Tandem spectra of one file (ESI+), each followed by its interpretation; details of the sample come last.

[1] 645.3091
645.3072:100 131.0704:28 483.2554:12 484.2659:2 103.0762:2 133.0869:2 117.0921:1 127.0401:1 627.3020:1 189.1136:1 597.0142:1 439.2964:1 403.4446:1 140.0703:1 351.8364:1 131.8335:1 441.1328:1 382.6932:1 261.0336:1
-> Neutral losses: C6H10O5 to 483.2554. By mass alone: 131.0704 C6H11O3+, 103.0762 C5H11O2+. Elutes at 3.1 min.

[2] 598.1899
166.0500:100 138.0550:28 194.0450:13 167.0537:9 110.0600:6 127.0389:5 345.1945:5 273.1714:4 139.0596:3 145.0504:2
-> Formula candidates: C25H32N3O14+ (score 0.18, explains 87%). By mass alone: 138.0550 C7H8NO2+, 110.0600 C6H8NO+. Elutes at 3.0 min.

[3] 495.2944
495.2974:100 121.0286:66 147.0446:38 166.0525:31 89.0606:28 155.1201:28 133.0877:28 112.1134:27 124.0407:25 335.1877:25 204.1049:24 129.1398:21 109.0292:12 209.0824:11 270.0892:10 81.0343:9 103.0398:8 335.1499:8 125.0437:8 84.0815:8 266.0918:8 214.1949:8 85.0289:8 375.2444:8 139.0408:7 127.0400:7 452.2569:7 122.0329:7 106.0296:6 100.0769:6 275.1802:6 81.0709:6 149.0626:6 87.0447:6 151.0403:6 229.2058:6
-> By mass alone: 109.0292 C6H5O2+, 103.0398 C4H7O3+, 87.0447 C4H7O2+, 85.0289 C4H5O2+, 84.0815 C5H10N+, 81.0343 C5H5O+. Elutes at 2.9 min.

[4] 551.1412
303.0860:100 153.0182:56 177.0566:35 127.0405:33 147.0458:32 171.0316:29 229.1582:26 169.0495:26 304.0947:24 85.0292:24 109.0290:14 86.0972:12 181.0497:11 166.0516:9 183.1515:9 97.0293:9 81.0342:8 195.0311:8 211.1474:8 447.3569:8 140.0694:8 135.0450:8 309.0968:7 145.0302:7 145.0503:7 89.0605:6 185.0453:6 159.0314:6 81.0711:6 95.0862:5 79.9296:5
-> By mass alone: 109.0290 C6H5O2+, 97.0293 C5H5O2+, 95.0862 C7H11+, 89.0605 C4H9O2+, 86.0972 C5H12N+, 85.0292 C4H5O2+, 81.0342 C5H5O+. Elutes at 3.1 min.

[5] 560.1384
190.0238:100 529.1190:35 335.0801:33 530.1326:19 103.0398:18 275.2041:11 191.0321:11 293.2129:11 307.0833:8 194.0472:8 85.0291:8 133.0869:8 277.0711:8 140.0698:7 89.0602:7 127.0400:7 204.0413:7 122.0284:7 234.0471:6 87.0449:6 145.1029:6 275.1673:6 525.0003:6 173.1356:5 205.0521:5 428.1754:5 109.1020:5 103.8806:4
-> By mass alone: 103.0398 C4H7O3+, 89.0602 C4H9O2+, 87.0449 C4H7O2+, 85.0291 C4H5O2+. Elutes at 3.2 min.

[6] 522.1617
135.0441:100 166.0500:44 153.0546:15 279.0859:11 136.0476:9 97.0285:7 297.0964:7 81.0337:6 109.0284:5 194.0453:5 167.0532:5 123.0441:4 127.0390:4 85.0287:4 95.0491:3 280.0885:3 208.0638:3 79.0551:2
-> By mass alone: 153.0546 C8H9O3+, 109.0284 C6H5O2+, 97.0285 C5H5O2+, 81.0337 C5H5O+. Elutes at 3.1 min.

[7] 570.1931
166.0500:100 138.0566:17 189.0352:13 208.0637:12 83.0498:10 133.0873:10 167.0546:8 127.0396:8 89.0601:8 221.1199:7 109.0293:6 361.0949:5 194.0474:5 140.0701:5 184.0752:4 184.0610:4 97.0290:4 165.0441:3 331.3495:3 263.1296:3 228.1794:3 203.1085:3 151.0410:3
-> By mass alone: 127.0396 C6H7O3+, 109.0293 C6H5O2+, 89.0601 C4H9O2+, 83.0498 C5H7O+. Elutes at 3.2 min.

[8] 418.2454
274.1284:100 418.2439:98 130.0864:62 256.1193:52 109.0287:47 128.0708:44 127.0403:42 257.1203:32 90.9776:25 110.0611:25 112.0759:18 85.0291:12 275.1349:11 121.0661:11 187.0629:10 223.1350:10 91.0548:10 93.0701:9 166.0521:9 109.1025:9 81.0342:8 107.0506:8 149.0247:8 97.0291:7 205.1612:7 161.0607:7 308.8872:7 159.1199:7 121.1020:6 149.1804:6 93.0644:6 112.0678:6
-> By mass alone: 130.0864 C6H12NO2+, 128.0708 C6H10NO2+, 121.1020 C9H13+, 112.0759 C6H10NO+, 109.0287 C6H5O2+, 97.0291 C5H5O2+, 93.0701 C7H9+, 91.0548 C7H7+, 85.0291 C4H5O2+, 81.0342 C5H5O+. Elutes at 3.0 min.

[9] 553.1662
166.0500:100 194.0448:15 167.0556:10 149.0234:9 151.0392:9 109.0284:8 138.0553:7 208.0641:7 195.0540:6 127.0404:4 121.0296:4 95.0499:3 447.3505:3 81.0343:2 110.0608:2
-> By mass alone: 138.0553 C7H8NO2+, 109.0284 C6H5O2+. Elutes at 3.2 min.

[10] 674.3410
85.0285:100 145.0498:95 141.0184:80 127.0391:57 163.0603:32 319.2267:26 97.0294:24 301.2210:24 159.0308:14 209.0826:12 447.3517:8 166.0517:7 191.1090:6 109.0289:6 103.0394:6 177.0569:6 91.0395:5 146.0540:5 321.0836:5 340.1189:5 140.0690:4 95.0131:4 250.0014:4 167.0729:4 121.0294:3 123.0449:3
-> C32H52NO14+; most likely C32H48O14 as [M+NH4]+. No structure assigned. Elutes at 3.1 min.
Peaks: 85.0285 C4H5O2+; 91.0395 C3H7O3+; 95.0131 C5H3O2+; 97.0294 C5H5O2+; 103.0394 C4H7O3+; 109.0289 C6H5O2+; 127.0391 C6H7O3+; 141.0184 C6H5O4+; 145.0498 C6H9O4+; 159.0308 C9H5NO2+•; 163.0603 C6H11O5+; 319.2267 C20H31O3+; 340.1189 C19H18NO5+

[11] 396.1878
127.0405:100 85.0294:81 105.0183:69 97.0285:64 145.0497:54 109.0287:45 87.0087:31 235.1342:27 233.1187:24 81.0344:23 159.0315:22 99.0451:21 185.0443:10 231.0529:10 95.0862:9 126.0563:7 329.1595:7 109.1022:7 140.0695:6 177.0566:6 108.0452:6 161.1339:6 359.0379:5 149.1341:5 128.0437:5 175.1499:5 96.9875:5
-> Tentative composition C16H30NO10+. Elutes at 3.1 min.
Peaks: 81.0344 C5H5O+; 85.0294 C4H5O2+; 87.0087 C3H3O3+; 95.0862 C7H11+; 97.0285 C5H5O2+; 99.0451 C5H7O2+; 105.0183 C3H5O4+; 109.0287 C6H5O2+; 109.1022 C8H13+; 145.0497 C6H9O4+; 159.0315 C9H5NO2+•; 185.0443 C8H9O5+; 235.1342 C14H19O3+ (loss of C2H11NO7)

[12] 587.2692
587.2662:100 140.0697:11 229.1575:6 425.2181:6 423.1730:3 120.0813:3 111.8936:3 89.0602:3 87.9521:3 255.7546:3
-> Neutral losses: C6H10O5 to 425.2181. By mass alone: 120.0813 C8H10N+, 89.0602 C4H9O2+. Commonly read as 120.0813 (phenylalanine immonium), 89.0602 (polyethylene glycol unit), though other structures fit. Elutes at 2.9 min.

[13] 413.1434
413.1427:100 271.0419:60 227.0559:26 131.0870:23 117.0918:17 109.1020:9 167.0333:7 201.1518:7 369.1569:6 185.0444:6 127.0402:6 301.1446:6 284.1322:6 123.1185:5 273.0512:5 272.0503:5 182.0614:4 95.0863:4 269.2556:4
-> C17H26NaO10+; most likely C17H26O10 as [M+Na]+. No structure assigned. A better scan would help confirm this. Elutes at 3.2 min.
Peaks: 95.0863 C7H11+; 109.1020 C8H13+; 117.0918 C6H13O2+; 167.0333 C8H7O4+; 185.0444 C8H9O5+; 227.0559 C10H11O6+ (loss of C7H15NaO4); 271.0419 C9H12NaO8+ (loss of C8H14O2); 413.1427 C17H26NaO10+ (precursor)

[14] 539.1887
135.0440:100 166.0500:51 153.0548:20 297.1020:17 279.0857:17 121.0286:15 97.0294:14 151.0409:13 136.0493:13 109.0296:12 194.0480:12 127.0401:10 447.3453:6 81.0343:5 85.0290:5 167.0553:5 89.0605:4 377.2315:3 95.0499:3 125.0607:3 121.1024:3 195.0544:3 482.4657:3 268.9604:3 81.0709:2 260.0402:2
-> Tentative composition C27H32NaO10+. Elutes at 3.1 min.
Peaks: 81.0343 C5H5O+; 85.0290 C4H5O2+; 97.0294 C5H5O2+; 121.0286 C7H5O2+; 135.0440 C8H7O2+; 153.0548 C8H9O3+; 279.0857 C14H15O6+

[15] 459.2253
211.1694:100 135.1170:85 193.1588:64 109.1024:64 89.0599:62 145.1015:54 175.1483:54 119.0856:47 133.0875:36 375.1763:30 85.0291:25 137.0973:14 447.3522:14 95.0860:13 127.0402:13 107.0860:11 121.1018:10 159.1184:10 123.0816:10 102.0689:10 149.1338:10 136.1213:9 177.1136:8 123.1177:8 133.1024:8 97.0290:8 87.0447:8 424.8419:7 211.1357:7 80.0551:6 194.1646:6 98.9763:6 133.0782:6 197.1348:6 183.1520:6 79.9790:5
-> [M+H]+ of C22H34O10; a weak lead is CC1=CC(=O)CC(C)(C)C1CCC(C)OC1OC(COC(=O)CC(=O)O)C(O)C(O)C1O or something close to it. Likely class: Fatty Acyls. Elutes at 3.0 min.
Ranked candidates for C22H34O10 [M+H]+: CC1=CC(=O)CC(C)(C)C1CCC(C)OC1OC(COC(=O)CC(=O)O)C(O)C(O)C1O, p=65%; something else, p=35%
Peaks: 85.0291 C4H5O2+; 87.0447 C4H7O2+; 89.0599 C4H9O2+; 95.0860 C7H11+; 97.0290 C5H5O2+; 107.0860 C8H11+; 119.0856 C9H11+; 121.1018 C9H13+; 123.1177 C9H15+; 135.1170 C10H15+; 145.1015 C11H13+; 175.1483 C13H19+; 193.1588 C13H21O+; 211.1694 C13H23O2+

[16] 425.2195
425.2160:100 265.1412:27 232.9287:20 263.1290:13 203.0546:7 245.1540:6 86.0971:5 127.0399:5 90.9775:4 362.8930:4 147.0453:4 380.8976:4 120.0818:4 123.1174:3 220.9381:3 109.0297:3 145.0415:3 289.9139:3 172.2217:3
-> By mass alone: 127.0399 C6H7O3+, 123.1174 C9H15+, 86.0971 C5H12N+. Commonly read as 86.0971 (leucine or isoleucine immonium), though other structures fit. Elutes at 3.0 min.

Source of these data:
Sample origin: Zea mays
MS platform: Q-Exactive
Preparation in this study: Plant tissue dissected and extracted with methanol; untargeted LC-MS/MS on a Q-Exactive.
Extract: methanol
Treatment: untreated control
Material: corn plant tissue
Project: Corn-Bacillus Interaction V
Keywords: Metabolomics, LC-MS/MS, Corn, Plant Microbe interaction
